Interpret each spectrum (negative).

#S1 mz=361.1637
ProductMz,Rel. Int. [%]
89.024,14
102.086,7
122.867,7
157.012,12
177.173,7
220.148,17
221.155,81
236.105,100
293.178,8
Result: [M-H+HCOONa]- of C17H26O4; best candidate, uncertain: CC(C)(C)C1=CC(O)(CCC(=O)O)C=C(C(C)(C)C)C1=O. This ion alone may not settle the call. (p = 0.59). Observed at 15.7 min. Energy setting: 30.

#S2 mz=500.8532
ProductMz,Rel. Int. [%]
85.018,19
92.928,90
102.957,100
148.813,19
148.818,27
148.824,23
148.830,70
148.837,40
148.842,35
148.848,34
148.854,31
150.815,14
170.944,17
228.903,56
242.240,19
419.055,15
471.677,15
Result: Reads as inorganic or metal-containing ion. (p = 0.80). Observed at 15.7 min. Energy setting: 30.

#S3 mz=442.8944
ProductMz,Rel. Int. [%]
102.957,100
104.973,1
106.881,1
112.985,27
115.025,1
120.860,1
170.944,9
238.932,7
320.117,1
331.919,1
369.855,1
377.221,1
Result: Reads as inorganic or metal-containing ion. (p = 0.80). Observed at 15.7 min. Energy setting: 30.

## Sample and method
Organism: Helicoverpa armigera
Instrument: Thermo Fusion Tribrid Orbitrap
This injection: material: whole larvae; treatment: artificial diet with rCanPI-7 protease inhibitor; method: negative mode; medium: artificial diet; time: mid response (12-24 h); sample source: Mid
Study: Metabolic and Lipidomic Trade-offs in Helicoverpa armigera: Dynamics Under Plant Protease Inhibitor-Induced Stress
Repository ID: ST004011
